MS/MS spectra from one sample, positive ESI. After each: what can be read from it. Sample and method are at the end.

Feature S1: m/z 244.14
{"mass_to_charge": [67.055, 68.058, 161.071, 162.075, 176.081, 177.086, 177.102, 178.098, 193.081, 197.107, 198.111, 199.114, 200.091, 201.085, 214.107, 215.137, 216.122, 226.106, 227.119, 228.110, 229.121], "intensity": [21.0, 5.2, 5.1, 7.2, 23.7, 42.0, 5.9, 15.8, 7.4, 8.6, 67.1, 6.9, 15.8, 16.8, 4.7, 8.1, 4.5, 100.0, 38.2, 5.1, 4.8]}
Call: No annotation. It comes off at 139 s.

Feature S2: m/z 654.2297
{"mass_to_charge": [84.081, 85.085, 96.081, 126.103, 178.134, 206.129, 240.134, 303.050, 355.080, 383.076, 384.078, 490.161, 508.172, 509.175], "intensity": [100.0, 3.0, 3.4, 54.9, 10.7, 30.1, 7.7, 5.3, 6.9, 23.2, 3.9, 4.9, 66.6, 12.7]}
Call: Low-mass fragments fit 84.081 C5H10N+. Commonly read as 84.081 (lysine or pipecolate immonium), though other structures fit. It comes off at 140 s.

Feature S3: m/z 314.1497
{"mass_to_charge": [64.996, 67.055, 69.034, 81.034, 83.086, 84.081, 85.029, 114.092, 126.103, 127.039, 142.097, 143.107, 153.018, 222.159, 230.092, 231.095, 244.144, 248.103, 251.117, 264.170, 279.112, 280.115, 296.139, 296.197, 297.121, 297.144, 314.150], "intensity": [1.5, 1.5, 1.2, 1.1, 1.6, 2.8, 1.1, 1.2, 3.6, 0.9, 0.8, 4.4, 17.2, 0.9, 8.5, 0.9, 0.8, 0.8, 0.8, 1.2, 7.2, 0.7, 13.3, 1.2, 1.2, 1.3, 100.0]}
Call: Low-mass fragments fit 143.107 C8H15O2+, 127.039 C6H7O3+, 114.092 C6H12NO+, 85.029 C4H5O2+, 84.081 C5H10N+, 83.086 C6H11+, 81.034 C5H5O+, 69.034 C4H5O+, 67.055 C5H7+. Commonly read as 84.081 (lysine or pipecolate immonium), though other structures fit. It comes off at 141 s.

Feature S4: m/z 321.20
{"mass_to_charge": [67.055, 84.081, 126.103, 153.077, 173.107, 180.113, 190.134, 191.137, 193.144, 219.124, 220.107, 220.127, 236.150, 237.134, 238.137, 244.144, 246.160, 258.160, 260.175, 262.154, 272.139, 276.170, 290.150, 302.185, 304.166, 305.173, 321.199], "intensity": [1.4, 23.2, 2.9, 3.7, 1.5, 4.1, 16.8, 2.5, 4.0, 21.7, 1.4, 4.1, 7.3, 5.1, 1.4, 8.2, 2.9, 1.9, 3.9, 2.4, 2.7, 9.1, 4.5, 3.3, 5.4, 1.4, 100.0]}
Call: Low-mass fragments fit 173.107 C11H13N2+, 84.081 C5H10N+, 67.055 C5H7+. Commonly read as 84.081 (lysine or pipecolate immonium), though other structures fit. It comes off at 141 s.

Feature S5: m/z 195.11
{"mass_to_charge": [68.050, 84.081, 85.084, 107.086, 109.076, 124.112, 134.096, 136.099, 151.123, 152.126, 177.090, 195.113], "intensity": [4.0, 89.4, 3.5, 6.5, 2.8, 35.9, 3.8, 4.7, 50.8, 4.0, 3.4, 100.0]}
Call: Low-mass fragments fit 124.112 C8H14N+, 84.081 C5H10N+. Commonly read as 84.081 (lysine or pipecolate immonium), though other structures fit. It comes off at 141 s.

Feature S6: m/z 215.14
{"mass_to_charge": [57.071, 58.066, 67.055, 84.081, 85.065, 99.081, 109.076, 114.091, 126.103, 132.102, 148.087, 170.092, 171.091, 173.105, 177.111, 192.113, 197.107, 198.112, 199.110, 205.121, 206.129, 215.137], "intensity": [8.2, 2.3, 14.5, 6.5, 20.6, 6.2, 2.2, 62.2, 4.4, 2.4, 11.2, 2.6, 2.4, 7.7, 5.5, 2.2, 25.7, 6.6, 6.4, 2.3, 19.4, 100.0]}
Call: Low-mass fragments fit 148.087 C8H10N3+, 114.091 C6H12NO+, 99.081 C6H11O+, 85.065 C5H9O+, 84.081 C5H10N+, 67.055 C5H7+, 57.071 C4H9+. It comes off at 142 s.

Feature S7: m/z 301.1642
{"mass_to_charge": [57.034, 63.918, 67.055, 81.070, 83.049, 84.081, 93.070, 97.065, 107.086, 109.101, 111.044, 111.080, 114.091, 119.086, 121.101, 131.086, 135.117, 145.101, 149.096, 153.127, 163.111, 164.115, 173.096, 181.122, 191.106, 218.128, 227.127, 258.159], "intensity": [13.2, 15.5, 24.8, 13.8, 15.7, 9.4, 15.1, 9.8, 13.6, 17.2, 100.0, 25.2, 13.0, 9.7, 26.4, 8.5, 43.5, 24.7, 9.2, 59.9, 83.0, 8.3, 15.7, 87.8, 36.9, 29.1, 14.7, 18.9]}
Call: Low-mass fragments fit 135.117 C10H15+, 131.086 C10H11+, 121.101 C9H13+, 119.086 C9H11+, 114.091 C6H12NO+, 111.080 C7H11O+, 111.044 C6H7O2+, 109.101 C8H13+, 107.086 C8H11+, 97.065 C6H9O+, 93.070 C7H9+, 84.081 C5H10N+, 83.049 C5H7O+, 81.070 C6H9+, 67.055 C5H7+, 57.034 C3H5O+. It comes off at 148 s.

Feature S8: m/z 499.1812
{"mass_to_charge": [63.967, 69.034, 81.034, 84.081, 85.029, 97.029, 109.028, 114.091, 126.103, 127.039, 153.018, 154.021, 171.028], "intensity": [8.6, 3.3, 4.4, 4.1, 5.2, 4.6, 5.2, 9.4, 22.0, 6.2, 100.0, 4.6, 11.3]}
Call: Low-mass fragments fit 127.039 C6H7O3+, 114.091 C6H12NO+, 109.028 C6H5O2+, 85.029 C4H5O2+. It comes off at 148 s.

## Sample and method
Species: Euphorbiaceae
Acquired on: Q-Exactive Plus
Study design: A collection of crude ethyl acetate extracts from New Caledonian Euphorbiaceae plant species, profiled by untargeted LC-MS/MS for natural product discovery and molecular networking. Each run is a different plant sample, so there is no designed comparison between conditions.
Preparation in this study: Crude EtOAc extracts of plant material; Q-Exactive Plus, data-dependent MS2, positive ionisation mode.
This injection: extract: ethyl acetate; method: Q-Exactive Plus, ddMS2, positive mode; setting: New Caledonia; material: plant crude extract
Project: New Caledonian Euphorbiaceae part1
